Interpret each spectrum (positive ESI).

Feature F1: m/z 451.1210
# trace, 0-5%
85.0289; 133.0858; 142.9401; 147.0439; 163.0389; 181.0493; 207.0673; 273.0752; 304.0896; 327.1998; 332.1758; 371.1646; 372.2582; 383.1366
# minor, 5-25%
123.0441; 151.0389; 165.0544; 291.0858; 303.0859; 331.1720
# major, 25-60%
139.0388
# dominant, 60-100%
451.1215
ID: Neutral losses: SO3 to 371.1646. Fragments with one fitting formula: 139.0388 C7H7O3+, 133.0858 C6H13O3+, 123.0441 C7H7O2+, 85.0289 C4H5O2+. RT 1.5 min.

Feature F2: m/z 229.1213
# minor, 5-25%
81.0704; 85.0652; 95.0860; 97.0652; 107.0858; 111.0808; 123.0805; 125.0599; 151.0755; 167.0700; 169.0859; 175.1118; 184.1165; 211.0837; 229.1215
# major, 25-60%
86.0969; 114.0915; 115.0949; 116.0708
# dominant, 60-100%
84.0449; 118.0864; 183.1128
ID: Neutral losses: C6H6 to 151.0755. Fragments with one fitting formula: 125.0599 C7H9O2+, 111.0808 C7H11O+, 107.0858 C8H11+, 97.0652 C6H9O+, 95.0860 C7H11+, 86.0969 C5H12N+, 85.0652 C5H9O+, 81.0704 C6H9+. Possible markers: 86.0969 (leucine or isoleucine immonium). RT 1.0 min.

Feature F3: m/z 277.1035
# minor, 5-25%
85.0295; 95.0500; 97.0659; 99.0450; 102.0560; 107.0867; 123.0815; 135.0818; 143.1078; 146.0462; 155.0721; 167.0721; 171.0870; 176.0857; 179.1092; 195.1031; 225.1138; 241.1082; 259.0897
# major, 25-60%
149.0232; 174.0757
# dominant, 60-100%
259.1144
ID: Fragments with one fitting formula: 171.0870 C6H11N4O2+, 146.0462 C6H4N5+. RT 1.0 min.

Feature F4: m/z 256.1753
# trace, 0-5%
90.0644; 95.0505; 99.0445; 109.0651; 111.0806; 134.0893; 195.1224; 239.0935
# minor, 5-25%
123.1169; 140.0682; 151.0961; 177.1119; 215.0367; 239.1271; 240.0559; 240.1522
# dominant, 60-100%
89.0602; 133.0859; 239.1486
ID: [M+NH4]+ of C10H22O6, probably pentaethylene glycol, OCCOCCOCCOCCOCCO. Likely class: Organooxygen compounds. Confidence 0.80. RT 0.9 min.
Peak assignments: 89.0602 C4H9O2+ (piece *CCOCCO); 99.0445 C5H7O2+ loss of C5H19NO4; 109.0651 C7H9O+ loss of C3H17NO5; 111.0806 C7H11O+ loss of C3H15NO5; 123.1169 C9H15+ loss of CH11NO6; 133.0859 C6H13O3+ (piece *CCOCCOCCO); 151.0961 C6H15O4+ (piece *OCCOCCOCCO); 177.1119 C8H17O4+ (piece *CCOCCOCCOCCO); 239.1486 C10H23O6+ loss of NH3
Possible structures for C10H22O6 [M+NH4]+ (probability): pentaethylene glycol, OCCOCCOCCOCCOCCO: 80%; none of these: 20%

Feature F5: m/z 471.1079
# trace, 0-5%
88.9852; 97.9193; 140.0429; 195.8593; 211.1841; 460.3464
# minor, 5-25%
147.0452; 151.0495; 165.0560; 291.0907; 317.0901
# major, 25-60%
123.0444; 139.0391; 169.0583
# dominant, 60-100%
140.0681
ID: Fragments with one fitting formula: 139.0391 C7H7O3+, 123.0444 C7H7O2+. RT 1.1 min.

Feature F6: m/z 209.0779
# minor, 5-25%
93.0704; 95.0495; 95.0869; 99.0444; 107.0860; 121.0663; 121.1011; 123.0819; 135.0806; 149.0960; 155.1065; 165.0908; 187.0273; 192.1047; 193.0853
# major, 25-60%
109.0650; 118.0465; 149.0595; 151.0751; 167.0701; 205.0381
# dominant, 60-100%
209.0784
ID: The ion is C9H14NaO4+. Another ion of the same compound would help confirm this. RT 1.0 min.

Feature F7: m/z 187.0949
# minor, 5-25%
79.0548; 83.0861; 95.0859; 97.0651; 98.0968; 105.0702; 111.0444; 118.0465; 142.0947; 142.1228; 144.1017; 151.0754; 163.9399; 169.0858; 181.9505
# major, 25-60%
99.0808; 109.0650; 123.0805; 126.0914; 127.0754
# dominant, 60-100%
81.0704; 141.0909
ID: Fragments with one fitting formula: 141.0909 C8H13O2+, 127.0754 C7H11O2+, 126.0914 C7H12NO+, 111.0444 C6H7O2+, 109.0650 C7H9O+, 99.0808 C6H11O+, 97.0651 C6H9O+, 95.0859 C7H11+. RT 0.9 min.

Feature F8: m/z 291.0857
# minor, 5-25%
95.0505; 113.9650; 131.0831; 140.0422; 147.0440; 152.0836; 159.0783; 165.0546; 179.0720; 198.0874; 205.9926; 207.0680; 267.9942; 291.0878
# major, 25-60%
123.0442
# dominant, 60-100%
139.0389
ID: Tentatively epicatechin, Oc1cc(O)c2c(c1)OC(c1ccc(O)c(O)c1)C(O)C2 (C15H14O6, [M+H]+). Likely class: Flavonoids. Confidence 0.66. RT 0.9 min.
Peak assignments: 123.0442 C7H7O2+ loss of C8H8O4; 139.0389 C7H7O3+ loss of C8H8O3; 147.0440 C9H7O2+ loss of C6H8O4; 165.0546 C9H9O3+ loss of C6H6O3; 291.0878 precursor
Possible structures for C15H14O6 [M+H]+ (probability): epicatechin, Oc1cc(O)c2c(c1)OC(c1ccc(O)c(O)c1)C(O)C2: 66%; Oc1cc(O)c(CC2OC2c2ccc(O)c(O)c2)c(O)c1: 3%; none of these: 31%

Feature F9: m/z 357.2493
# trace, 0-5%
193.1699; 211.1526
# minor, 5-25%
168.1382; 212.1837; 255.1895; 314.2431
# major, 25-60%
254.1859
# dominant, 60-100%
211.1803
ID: Formula candidates: C17H33N4O4+ 0.53. Top candidate: [M+H]+ of C17H32N4O4. Assuming C17H33N4O4+: peaks explained: 314.2431 C16H32N3O3+, 254.1859 C13H24N3O2+, 211.1803 C12H23N2O+, 168.1382 C10H18NO+. RT 1.4 min.

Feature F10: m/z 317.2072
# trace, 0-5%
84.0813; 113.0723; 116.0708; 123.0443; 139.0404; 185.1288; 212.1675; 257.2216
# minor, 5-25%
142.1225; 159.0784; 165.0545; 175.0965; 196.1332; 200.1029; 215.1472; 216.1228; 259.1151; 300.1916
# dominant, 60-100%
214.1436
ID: Fragments with one fitting formula: 142.1225 C8H16NO+. Formula candidates: C15H29N2O5+ 0.11. RT 1.3 min.

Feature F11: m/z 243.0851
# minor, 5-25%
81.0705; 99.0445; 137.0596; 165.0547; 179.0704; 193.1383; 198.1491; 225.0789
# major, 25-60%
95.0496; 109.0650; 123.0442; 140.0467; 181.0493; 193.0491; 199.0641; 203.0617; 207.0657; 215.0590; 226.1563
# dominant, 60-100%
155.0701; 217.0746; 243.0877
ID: Tentatively 2,3-dihydroxy-1-(4-hydroxy-3,5-dimethoxyphenyl)propan-1-one, COc1cc(C(=O)C(O)CO)cc(OC)c1O (C11H14O6, [M+H]+). RT 1.1 min.

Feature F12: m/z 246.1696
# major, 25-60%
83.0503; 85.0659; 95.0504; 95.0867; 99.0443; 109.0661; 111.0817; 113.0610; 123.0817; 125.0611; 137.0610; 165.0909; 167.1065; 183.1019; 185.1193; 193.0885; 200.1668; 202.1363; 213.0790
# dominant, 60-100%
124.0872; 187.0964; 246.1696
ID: Ion formula probably C12H24NO4+. RT 1.2 min.

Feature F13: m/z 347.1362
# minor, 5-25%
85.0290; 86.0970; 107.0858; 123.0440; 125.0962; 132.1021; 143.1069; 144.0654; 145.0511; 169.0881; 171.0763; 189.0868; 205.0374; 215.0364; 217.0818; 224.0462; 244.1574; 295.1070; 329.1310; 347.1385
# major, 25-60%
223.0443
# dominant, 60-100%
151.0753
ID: Fragments with one fitting formula: 171.0763 C7H11N2O3+, 145.0511 C7H5N4+, 144.0654 C6H10NO3+, 143.1069 C8H15O2+, 132.1021 C6H14NO2+, 125.0962 C8H13O+, 123.0440 C7H7O2+, 107.0858 C8H11+, 86.0970 C5H12N+, 85.0290 C4H5O2+. RT 1.0 min.

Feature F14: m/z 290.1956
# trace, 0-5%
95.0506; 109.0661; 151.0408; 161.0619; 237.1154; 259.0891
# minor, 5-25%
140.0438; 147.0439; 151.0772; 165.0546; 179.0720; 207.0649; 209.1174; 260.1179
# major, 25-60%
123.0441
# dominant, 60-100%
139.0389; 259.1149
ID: Ion formula probably C14H28NO5+. The call may need more than this one scan. Confidence 0.59. RT 1.3 min.
Peak assignments: 123.0441 C7H7O2+ loss of C7H21NO3; 139.0389 C7H7O3+ loss of C7H21NO2; 147.0439 C9H7O2+ loss of C5H21NO3; 209.1174 C12H17O3+ loss of C2H11NO2

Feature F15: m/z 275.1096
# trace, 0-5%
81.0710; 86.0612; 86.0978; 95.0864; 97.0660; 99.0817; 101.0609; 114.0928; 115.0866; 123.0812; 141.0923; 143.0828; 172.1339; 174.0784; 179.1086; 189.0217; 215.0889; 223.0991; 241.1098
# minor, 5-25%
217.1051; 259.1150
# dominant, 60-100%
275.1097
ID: Neutral losses: C2H4O2 to 215.0889. Fragments with one fitting formula: 115.0866 C5H11N2O+. RT 1.1 min.

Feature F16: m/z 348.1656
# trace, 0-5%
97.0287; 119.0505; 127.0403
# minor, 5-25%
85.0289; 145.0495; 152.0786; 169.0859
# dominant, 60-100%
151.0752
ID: Likely COc1cc(CCO)ccc1OC1OC(CO)C(O)C(O)C1O or a close isomer (C15H22O8, [M+NH4]+). Likely class: Organooxygen compounds. Confidence 0.80. RT 1.1 min.
Peak assignments: 85.0289 C4H5O2+; 97.0287 C5H5O2+; 145.0495 C6H9O4+; 151.0752 C9H11O2+ loss of C6H15NO6; 169.0859 C9H13O3+ loss of C6H13NO5
Possible structures for C15H22O8 [M+NH4]+ (probability): COc1cc(CCO)ccc1OC1OC(CO)C(O)C(O)C1O: 12%; COc1cc(CCOC2OC(CO)C(O)C(O)C2O)ccc1O: 8%; COc1ccc(CCO)cc1OC1OC(CO)C(O)C(O)C1O (in silico): 3%; none of these: 77%

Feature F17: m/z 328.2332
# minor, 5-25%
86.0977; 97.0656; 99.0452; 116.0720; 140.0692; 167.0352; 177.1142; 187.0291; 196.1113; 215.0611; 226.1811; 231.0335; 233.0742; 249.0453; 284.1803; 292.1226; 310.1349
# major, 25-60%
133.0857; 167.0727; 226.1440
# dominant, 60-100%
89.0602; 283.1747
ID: Ion formula probably C14H34NO7+. Likely class: Organooxygen compounds. A better scan would help confirm this. Confidence 0.87. RT 0.7 min.
Peak assignments: 89.0602 C4H9O2+; 97.0656 C6H9O+; 133.0857 C6H13O3+ loss of C8H21NO4; 177.1142 C11H15NO+•; 226.1440 C12H20NO3+ loss of C2H14O4; 283.1747 C12H27O7+ loss of C2H7N

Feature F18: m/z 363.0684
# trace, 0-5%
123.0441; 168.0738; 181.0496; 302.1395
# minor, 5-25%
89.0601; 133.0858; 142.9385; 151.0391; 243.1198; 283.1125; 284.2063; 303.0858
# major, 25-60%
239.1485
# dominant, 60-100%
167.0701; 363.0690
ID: Fragments with one fitting formula: 133.0858 C6H13O3+, 89.0601 C4H9O2+. RT 0.7 min.

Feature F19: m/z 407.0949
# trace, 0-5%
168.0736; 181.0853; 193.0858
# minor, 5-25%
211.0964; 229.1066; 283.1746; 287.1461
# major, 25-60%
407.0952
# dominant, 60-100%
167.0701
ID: Formula candidates: C13H28O8PS2+ 0.47. RT 0.8 min.

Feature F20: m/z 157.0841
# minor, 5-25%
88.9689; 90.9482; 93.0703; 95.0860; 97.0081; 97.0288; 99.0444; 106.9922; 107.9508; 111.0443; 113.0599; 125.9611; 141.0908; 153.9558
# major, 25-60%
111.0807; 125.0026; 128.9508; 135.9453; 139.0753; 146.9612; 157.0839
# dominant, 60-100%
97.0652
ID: Ion formula probably C6H14NaO3+. The call may need more than this one scan. Much of the strong signal is not assigned to this ion. RT 0.9 min.

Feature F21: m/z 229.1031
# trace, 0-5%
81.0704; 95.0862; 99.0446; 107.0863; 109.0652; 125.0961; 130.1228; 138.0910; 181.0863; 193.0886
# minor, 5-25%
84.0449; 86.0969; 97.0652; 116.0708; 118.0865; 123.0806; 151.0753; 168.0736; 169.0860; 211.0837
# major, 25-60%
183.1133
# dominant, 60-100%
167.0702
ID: Not annotated. RT 0.9 min.

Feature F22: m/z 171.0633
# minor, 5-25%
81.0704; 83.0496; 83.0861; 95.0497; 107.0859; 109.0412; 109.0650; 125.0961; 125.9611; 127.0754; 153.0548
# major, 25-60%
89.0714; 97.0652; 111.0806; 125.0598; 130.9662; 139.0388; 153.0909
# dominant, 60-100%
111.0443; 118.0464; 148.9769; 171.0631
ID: Ion formula probably C6H12NaO4+. The call may need more than this one scan. Much of the strong signal is not assigned to this ion. RT 0.9 min.

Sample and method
Source given for the study: drinking fountain
Acquired on: Q Exactive
Preparation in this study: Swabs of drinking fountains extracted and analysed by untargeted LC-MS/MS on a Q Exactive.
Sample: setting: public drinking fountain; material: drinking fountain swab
Dataset: Wide MS Course Human Habitat Group 5
Keywords: Metabolomics, Meta-metabolimcs
